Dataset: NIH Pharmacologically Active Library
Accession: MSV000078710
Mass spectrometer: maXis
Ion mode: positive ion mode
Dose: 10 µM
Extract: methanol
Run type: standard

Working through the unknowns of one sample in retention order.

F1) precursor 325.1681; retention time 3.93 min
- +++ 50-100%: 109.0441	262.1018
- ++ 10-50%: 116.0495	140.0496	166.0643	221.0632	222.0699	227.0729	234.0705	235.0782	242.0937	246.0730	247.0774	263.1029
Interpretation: [M+H]+ of C20H21FN2O, probably Citalopram, CN(C)CCCC1(c2ccc(F)cc2)OCc2cc(C#N)ccc21. Class: Benzene and substituted derivatives.
Peak assignments: 109.0441 = C7H6F+ fluorobenzyl | 222.0699 = C15H9FN+ | 262.1018 = C18H13FN+ (C2H9NO lost)
Ranked candidates for C20H21FN2O [M+H]+: Citalopram, CN(C)CCCC1(c2ccc(F)cc2)OCc2cc(C#N)ccc21, p=0.87 | something else, p=0.13

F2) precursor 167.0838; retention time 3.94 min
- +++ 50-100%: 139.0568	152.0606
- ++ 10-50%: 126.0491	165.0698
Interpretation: The ion is C13H11+.

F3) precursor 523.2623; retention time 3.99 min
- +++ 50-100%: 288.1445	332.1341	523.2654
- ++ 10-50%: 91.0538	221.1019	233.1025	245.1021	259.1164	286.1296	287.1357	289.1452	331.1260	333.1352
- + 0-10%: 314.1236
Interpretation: [M+H]+ of C27H34N6O5; a weak lead is COc1cc2nc(N3CCN(C(=O)OCc4ccccc4)C(C(=O)NC(C)(C)C)C3)nc(N)c2cc1OC or something close to it. Class: Diazinanes.
Peak assignments: 91.0538 = C7H7+ | 221.1019 = C10H13N4O2+ | 233.1025 = C11H13N4O2+ | 245.1021 = C12H13N4O2+ | 288.1445 = C14H18N5O2+ | 314.1236 = C15H16N5O3+ | 332.1341 = C15H18N5O4+ | 523.2654 = precursor
Ranked candidates for C27H34N6O5 [M+H]+: COc1cc2nc(N3CCN(C(=O)OCc4ccccc4)C(C(=O)NC(C)(C)C)C3)nc(N)c2cc1OC, p=0.41 | COc1cc2nc(N3CCN(C(=O)OCc4ccccc4)CC3C(=O)NC(C)(C)C)nc(N)c2cc1OC, p=0.04 | something else, p=0.55

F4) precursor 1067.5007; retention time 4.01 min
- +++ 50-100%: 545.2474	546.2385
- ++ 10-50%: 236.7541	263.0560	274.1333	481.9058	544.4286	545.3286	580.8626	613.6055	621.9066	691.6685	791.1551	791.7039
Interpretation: Tentative composition C54H68N12NaO10+. Another ion of the same compound would help confirm this. Much of the strong signal is not assigned to this ion.

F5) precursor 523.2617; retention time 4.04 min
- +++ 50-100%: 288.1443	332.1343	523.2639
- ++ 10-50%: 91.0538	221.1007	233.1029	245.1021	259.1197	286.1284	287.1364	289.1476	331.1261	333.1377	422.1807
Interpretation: [M+H]+ of C27H34N6O5; a weak lead is COc1cc2nc(N3CCN(C(=O)OCc4ccccc4)C(C(=O)NC(C)(C)C)C3)nc(N)c2cc1OC or something close to it. Class: Diazinanes.
Peak assignments: 91.0538 = C7H7+ | 233.1029 = C11H13N4O2+ | 245.1021 = C12H13N4O2+ | 286.1284 = C14H16N5O2+ | 288.1443 = C14H18N5O2+ | 332.1343 = C15H18N5O4+ | 422.1807 = C22H24N5O4+ | 523.2639 = precursor
Ranked candidates for C27H34N6O5 [M+H]+: COc1cc2nc(N3CCN(C(=O)OCc4ccccc4)C(C(=O)NC(C)(C)C)C3)nc(N)c2cc1OC, p=0.41 | COc1cc2nc(N3CCN(C(=O)OCc4ccccc4)CC3C(=O)NC(C)(C)C)nc(N)c2cc1OC, p=0.04 | something else, p=0.55

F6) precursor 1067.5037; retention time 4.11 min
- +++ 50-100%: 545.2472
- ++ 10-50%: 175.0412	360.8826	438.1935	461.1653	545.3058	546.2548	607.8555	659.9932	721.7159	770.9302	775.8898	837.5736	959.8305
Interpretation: Tentative composition C54H68N12NaO10+. Another ion of the same compound would help confirm this. Much of the strong signal is not assigned to this ion.

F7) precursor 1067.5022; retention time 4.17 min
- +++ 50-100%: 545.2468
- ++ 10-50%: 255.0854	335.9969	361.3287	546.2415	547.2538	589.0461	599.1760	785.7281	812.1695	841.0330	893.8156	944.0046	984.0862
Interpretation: Tentative composition C54H68N12NaO10+. Another ion of the same compound would help confirm this. Much of the strong signal is not assigned to this ion.

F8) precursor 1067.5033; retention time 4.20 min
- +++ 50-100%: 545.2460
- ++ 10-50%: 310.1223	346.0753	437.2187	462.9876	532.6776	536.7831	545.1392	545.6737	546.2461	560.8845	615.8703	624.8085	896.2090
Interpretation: Tentative composition C54H68N12NaO10+. Another ion of the same compound would help confirm this. Much of the strong signal is not assigned to this ion.

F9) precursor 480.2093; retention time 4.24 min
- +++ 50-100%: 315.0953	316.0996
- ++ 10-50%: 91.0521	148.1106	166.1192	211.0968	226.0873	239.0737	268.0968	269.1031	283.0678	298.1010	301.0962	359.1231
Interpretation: [M+H]+ of C26H29N3O6; best candidate, uncertain: Nicardipine, COC(=O)C1=C(C)NC(C)=C(C(=O)OCCN(C)Cc2ccccc2)C1c1cccc([N+](=O)[O-])c1.
Peak assignments: 91.0521 = C7H7+ | 148.1106 = C10H14N+ | 166.1192 = C5H16N3O3+ | 211.0968 = C11H15O4+ | 226.0873 = C14H12NO2+ | 268.0968 = C16H14NO3+ | 269.1031 = C13H17O6+ | 283.0678 = C15H11N2O4+ | 298.1010 = C12H16N3O6+ | 301.0962 = C19H13N2O2+ | 315.0953 = C16H15N2O5+
Ranked candidates for C26H29N3O6 [M+H]+: Nicardipine, COC(=O)C1=C(C)NC(C)=C(C(=O)OCCN(C)Cc2ccccc2)C1c1cccc([N+](=O)[O-])c1, p=0.69 | COC(=O)C1C(C)=NC(C)=C(C(=O)OCCN(C)Cc2ccccc2)C1c1cccc([N+](=O)[O-])c1, p=0.09 | something else, p=0.22

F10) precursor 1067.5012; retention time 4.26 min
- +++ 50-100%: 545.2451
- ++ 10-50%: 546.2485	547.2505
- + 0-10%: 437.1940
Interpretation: Tentative composition C54H68N12NaO10+. Another ion of the same compound would help confirm this. Much of the strong signal is not assigned to this ion.

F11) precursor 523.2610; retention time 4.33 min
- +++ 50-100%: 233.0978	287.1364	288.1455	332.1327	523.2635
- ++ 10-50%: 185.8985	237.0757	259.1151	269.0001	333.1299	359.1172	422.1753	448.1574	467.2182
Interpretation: [M+H]+ of C27H34N6O5; probably COc1cc2nc(N3CCN(C(=O)OCc4ccccc4)C(C(=O)NC(C)(C)C)C3)nc(N)c2cc1OC or a near isomer.
Peak assignments: 332.1327 = C15H18N5O4+ | 523.2635 = precursor
Ranked candidates for C27H34N6O5 [M+H]+: COc1cc2nc(N3CCN(C(=O)OCc4ccccc4)C(C(=O)NC(C)(C)C)C3)nc(N)c2cc1OC, p=0.45 | something else, p=0.55

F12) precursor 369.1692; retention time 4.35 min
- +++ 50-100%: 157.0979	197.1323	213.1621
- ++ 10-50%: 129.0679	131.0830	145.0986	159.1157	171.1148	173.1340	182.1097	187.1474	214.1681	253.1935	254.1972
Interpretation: [M+H]+ of C19H28O5S; probably dehydroepiandrosterone sulfate, CC12CCC3C(CC=C4CC(OS(=O)(=O)O)CCC43C)C1CCC2=O or a near isomer. Class: Steroids and steroid derivatives.
Peak assignments: 129.0679 = C10H9+ | 159.1157 = C12H15+ | 171.1148 = C13H15+ | 187.1474 = C14H19+ | 197.1323 = C15H17+ | 213.1621 = C16H21+
Ranked candidates for C19H28O5S [M+H]+: dehydroepiandrosterone sulfate, CC12CCC3C(CC=C4CC(OS(=O)(=O)O)CCC43C)C1CCC2=O, p=0.42 | CC1CC2C(CC=C3CC(OS(=O)(=O)O)CCC32C)C2CCC(=O)C12, p=0.16 | CC12CCC3C(CC=C4CC(OSOOO)CCC43C)C1CCC2=O, p=0.03 | something else, p=0.39

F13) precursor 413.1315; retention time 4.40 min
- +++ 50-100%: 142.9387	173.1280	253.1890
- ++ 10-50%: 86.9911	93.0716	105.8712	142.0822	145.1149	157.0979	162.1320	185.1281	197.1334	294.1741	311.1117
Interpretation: Tentative composition C21H21F3N2NaS+. Another ion of the same compound would help confirm this.

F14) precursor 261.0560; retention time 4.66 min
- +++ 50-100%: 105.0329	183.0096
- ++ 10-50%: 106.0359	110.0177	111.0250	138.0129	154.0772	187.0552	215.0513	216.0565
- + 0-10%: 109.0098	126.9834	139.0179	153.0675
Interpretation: [M+H]+ of C14H12O3S, probably Tiaprofenic acid, CC(C(=O)O)c1ccc(C(=O)c2ccccc2)s1. Class: Organooxygen compounds.
Peak assignments: 105.0329 = C7H5O+ benzoyl | 109.0098 = C6H5S+ | 111.0250 = C6H7S+ | 126.9834 = C5H3O2S+ | 153.0675 = C12H9+ | 183.0096 = C8H7O3S+ (C6H6 lost) | 187.0552 = C12H11S+ (C2H2O3 lost) | 215.0513 = C13H11OS+ (CH2O2 lost)
Ranked candidates for C14H12O3S [M+H]+: Tiaprofenic acid, CC(C(=O)O)c1ccc(C(=O)c2ccccc2)s1, p=0.80 | something else, p=0.20

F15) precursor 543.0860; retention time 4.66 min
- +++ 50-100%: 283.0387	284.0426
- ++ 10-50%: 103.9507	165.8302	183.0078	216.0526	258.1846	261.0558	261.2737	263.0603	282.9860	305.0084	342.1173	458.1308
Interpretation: [2M+Na]+ of C14H12O3S, probably Tiaprofenic acid, CC(C(=O)O)c1ccc(C(=O)c2ccccc2)s1. Class: Organooxygen compounds. Another ion of the same compound would help confirm this.
Peak assignments: 263.0603 = C10H15O6S+
